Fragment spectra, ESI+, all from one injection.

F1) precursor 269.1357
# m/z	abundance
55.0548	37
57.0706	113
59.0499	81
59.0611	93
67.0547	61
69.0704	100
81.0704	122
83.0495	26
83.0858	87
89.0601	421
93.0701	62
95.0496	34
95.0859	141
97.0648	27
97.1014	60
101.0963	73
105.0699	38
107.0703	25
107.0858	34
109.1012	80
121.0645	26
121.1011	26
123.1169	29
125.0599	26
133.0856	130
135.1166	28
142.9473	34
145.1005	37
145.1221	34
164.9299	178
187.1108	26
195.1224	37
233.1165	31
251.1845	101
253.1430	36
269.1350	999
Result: Fragments with one fitting formula: 123.1169 C9H15+, 109.1012 C8H13+, 107.0858 C8H11+, 107.0703 C4H11O3+, 105.0699 C8H9+, 101.0963 C6H13O+, 97.1014 C7H13+, 97.0648 C6H9O+, 95.0859 C7H11+, 93.0701 C7H9+, 89.0601 C4H9O2+, 83.0858 C6H11+, 83.0495 C5H7O+, 81.0704 C6H9+, 69.0704 C5H9+, 67.0547 C5H7+, 59.0611 C2H7N2+, 59.0499 C3H7O+, 57.0706 C4H9+, 55.0548 C4H7+. Possible markers: 89.0601 (polyethylene glycol unit). Formula: undetermined. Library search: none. Retention time: 750 s.

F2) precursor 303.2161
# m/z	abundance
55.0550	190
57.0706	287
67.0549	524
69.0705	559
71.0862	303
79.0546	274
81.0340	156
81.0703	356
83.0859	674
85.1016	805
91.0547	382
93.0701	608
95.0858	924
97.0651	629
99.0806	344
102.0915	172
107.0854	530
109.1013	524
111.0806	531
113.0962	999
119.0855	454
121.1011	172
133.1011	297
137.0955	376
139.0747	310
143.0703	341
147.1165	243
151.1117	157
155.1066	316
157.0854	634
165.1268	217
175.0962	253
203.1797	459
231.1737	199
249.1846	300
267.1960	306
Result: Fragments with one fitting formula: 143.0703 C7H11O3+, 119.0855 C9H11+, 113.0962 C7H13O+, 111.0806 C7H11O+, 109.1013 C8H13+, 102.0915 C5H12NO+, 99.0806 C6H11O+, 97.0651 C6H9O+, 95.0858 C7H11+, 93.0701 C7H9+, 91.0547 C7H7+, 85.1016 C6H13+, 83.0859 C6H11+, 81.0703 C6H9+, 81.0340 C5H5O+, 79.0546 C6H7+, 71.0862 C5H11+, 69.0705 C5H9+, 67.0549 C5H7+, 57.0706 C4H9+, 55.0550 C4H7+. Possible markers: 91.0547 (benzyl or tropylium). Formula: undetermined. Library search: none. Retention time: 750 s.

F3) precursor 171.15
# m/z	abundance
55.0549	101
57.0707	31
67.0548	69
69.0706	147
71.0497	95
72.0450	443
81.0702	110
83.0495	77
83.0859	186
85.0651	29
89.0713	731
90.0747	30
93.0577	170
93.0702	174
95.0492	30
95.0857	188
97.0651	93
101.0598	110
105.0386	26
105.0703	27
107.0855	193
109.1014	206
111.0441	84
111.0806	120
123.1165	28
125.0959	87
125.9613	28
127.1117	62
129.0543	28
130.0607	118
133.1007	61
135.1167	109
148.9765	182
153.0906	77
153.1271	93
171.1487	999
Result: Fragments with one fitting formula: 111.0806 C7H11O+, 109.1014 C8H13+, 97.0651 C6H9O+, 95.0857 C7H11+, 89.0713 C3H9N2O+, 83.0859 C6H11+, 83.0495 C5H7O+, 81.0702 C6H9+, 72.0450 C3H6NO+, 71.0497 C4H7O+, 69.0706 C5H9+, 67.0548 C5H7+, 55.0549 C4H7+. Formula: undetermined. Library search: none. Retention time: 753 s.

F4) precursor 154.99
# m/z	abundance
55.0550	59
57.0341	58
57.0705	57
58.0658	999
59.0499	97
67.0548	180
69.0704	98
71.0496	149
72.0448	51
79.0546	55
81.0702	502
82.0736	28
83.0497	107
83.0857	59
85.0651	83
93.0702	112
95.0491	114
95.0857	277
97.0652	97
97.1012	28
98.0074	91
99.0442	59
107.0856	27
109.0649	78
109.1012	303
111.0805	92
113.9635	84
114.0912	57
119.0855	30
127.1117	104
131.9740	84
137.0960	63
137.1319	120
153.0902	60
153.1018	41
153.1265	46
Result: Formula: undetermined. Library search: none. Retention time: 753 s.

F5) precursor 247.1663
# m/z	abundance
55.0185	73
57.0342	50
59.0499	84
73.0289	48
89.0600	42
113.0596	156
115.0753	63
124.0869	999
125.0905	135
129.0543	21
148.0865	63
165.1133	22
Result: Possibly a dimer of the ion at 124.0869. Fragments with one fitting formula: 124.0869 C6H10N3+, 59.0499 C3H7O+, 57.0342 C3H5O+, 55.0185 C3H3O+. Formula: undetermined. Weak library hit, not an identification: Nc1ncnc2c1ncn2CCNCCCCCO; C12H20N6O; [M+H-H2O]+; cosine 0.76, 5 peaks. Retention time: 755 s.

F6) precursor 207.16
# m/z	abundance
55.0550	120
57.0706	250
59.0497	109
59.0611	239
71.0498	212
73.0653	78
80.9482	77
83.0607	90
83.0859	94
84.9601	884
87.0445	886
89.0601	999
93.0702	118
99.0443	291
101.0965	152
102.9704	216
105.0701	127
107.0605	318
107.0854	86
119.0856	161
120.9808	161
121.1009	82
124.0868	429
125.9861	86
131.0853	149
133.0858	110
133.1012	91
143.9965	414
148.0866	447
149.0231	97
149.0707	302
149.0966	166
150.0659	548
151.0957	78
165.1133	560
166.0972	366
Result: Fragments with one fitting formula: 133.1012 C10H13+, 124.0868 C6H10N3+, 107.0605 C6H7N2+, 101.0965 C6H13O+, 89.0601 C4H9O2+, 83.0607 C4H7N2+, 73.0653 C4H9O+, 59.0611 C2H7N2+, 59.0497 C3H7O+, 57.0706 C4H9+. Possible markers: 89.0601 (polyethylene glycol unit). Formula: undetermined. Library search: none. Retention time: 757 s.

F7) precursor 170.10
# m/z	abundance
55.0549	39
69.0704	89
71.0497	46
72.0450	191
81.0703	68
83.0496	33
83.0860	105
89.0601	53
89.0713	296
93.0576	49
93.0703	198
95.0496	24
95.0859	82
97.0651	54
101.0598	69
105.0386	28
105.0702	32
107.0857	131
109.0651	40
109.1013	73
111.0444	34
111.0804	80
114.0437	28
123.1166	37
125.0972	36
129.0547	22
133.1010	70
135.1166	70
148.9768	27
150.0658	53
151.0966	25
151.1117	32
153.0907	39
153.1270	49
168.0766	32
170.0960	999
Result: Fragments with one fitting formula: 123.1166 C9H15+, 109.1013 C8H13+, 107.0857 C8H11+, 95.0859 C7H11+, 93.0703 C7H9+, 89.0713 C3H9N2O+, 83.0860 C6H11+, 81.0703 C6H9+, 69.0704 C5H9+, 55.0549 C4H7+. Formula: undetermined. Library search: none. Retention time: 757 s.

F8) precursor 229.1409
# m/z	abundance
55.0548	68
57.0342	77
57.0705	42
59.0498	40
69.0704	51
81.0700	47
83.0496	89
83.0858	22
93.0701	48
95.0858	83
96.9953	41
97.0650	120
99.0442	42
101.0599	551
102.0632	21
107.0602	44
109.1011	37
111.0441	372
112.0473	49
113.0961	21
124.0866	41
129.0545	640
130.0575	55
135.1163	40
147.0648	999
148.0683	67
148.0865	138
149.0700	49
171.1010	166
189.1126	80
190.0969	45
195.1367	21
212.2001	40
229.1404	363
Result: Formula: undetermined. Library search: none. Retention time: 759 s.

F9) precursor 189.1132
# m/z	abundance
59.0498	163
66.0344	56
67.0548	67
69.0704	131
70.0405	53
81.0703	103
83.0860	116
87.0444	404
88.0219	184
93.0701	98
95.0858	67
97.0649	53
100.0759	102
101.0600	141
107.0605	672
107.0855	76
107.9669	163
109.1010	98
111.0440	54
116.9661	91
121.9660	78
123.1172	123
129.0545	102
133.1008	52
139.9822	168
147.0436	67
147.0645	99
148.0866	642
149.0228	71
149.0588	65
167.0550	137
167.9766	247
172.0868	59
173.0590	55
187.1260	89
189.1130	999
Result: Fragments with one fitting formula: 172.0868 C10H10N3+, 133.1008 C10H13+, 123.1172 C9H15+, 109.1010 C8H13+, 107.0605 C6H7N2+, 101.0600 C5H9O2+, 97.0649 C6H9O+, 95.0858 C7H11+, 87.0444 C4H7O2+, 83.0860 C6H11+, 81.0703 C6H9+, 69.0704 C5H9+, 67.0548 C5H7+, 66.0344 C4H4N+, 59.0498 C3H7O+. Formula: undetermined. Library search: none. Retention time: 759 s.

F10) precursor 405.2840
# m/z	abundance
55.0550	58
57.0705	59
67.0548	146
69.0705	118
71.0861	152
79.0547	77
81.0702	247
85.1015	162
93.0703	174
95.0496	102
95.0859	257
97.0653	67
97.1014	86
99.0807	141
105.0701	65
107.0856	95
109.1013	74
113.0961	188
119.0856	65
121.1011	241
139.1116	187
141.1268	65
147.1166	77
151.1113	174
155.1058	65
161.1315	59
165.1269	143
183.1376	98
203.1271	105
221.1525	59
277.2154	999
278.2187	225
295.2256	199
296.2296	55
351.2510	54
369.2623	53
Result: Fragments with one fitting formula: 147.1166 C11H15+, 121.1011 C9H13+, 119.0856 C9H11+, 113.0961 C7H13O+, 109.1013 C8H13+, 107.0856 C8H11+, 105.0701 C8H9+, 99.0807 C6H11O+, 97.1014 C7H13+, 97.0653 C6H9O+, 95.0859 C7H11+, 95.0496 C6H7O+, 93.0703 C7H9+, 85.1015 C6H13+, 81.0702 C6H9+, 79.0547 C6H7+, 71.0861 C5H11+, 69.0705 C5H9+, 67.0548 C5H7+, 57.0705 C4H9+, 55.0550 C4H7+. Formula: undetermined. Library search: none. Retention time: 761 s.

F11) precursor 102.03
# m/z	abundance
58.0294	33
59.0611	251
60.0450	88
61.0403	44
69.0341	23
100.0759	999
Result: Formula: undetermined. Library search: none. Retention time: 761 s.

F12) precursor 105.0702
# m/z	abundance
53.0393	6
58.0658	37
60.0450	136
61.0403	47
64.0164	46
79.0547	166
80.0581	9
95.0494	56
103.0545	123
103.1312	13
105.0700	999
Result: Fragments with one fitting formula: 103.0545 C8H7+, 79.0547 C6H7+. Formula: undetermined. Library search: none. Retention time: 762 s.

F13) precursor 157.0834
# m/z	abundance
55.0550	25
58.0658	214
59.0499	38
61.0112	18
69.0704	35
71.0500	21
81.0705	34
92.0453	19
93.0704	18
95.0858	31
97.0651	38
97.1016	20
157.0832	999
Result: Fragments with one fitting formula: 59.0499 C3H7O+. Formula: undetermined. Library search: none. Retention time: 762 s.

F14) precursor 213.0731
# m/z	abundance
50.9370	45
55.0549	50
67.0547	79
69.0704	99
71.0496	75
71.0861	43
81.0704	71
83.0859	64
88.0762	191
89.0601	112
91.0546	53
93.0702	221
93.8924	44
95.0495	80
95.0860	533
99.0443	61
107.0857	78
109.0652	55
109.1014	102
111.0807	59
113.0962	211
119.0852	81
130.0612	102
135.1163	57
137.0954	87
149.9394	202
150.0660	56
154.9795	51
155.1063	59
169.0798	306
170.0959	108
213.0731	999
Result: Fragments with one fitting formula: 150.0660 C7H8N3O+, 113.0962 C7H13O+, 111.0807 C7H11O+, 99.0443 C5H7O2+, 89.0601 C4H9O2+, 83.0859 C6H11+, 81.0704 C6H9+, 71.0861 C5H11+, 71.0496 C4H7O+, 69.0704 C5H9+, 67.0547 C5H7+, 55.0549 C4H7+. Possible markers: 89.0601 (polyethylene glycol unit). Formula: undetermined. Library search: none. Retention time: 762 s.

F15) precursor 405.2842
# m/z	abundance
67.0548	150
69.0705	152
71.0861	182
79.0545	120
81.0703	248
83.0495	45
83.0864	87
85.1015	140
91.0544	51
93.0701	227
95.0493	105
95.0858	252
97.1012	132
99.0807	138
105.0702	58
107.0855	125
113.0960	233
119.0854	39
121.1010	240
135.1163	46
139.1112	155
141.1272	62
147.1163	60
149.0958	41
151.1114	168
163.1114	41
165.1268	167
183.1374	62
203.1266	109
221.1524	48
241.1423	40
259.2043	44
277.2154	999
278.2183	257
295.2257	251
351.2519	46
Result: Fragments with one fitting formula: 121.1010 C9H13+, 107.0855 C8H11+, 105.0702 C8H9+, 99.0807 C6H11O+, 97.1012 C7H13+, 95.0858 C7H11+, 95.0493 C6H7O+, 93.0701 C7H9+, 91.0544 C7H7+, 85.1015 C6H13+, 81.0703 C6H9+, 79.0545 C6H7+, 71.0861 C5H11+, 69.0705 C5H9+, 67.0548 C5H7+. Formula: undetermined. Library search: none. Retention time: 763 s.

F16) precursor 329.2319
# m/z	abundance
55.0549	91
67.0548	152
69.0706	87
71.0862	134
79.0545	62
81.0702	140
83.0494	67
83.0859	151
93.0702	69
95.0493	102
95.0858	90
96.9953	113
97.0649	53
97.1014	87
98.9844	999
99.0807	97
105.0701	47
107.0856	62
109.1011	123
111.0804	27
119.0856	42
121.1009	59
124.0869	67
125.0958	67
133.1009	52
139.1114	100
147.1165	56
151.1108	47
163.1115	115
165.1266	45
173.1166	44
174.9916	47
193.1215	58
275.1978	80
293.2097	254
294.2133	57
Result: Fragments with one fitting formula: 124.0869 C6H10N3+, 121.1009 C9H13+, 109.1011 C8H13+, 107.0856 C8H11+, 99.0807 C6H11O+, 97.1014 C7H13+, 97.0649 C6H9O+, 95.0858 C7H11+, 95.0493 C6H7O+, 93.0702 C7H9+, 83.0859 C6H11+, 83.0494 C5H7O+, 81.0702 C6H9+, 79.0545 C6H7+, 71.0862 C5H11+, 69.0706 C5H9+, 67.0548 C5H7+, 55.0549 C4H7+. Formula: undetermined. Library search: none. Retention time: 763 s.

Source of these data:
Organism or sample type: Streptomyces griseoflavus
Acquired on: Q Exactive
Preparation in this study: LC-purified hormaomycin analysed on a Q Exactive mass spectrometer.
Sample metadata: material: hormaomycin (LC purified); run type: standard; method: Q Exactive; strain: W384
Data set: hormaomycin (Streptomyces griseoflavus W384)
MassIVE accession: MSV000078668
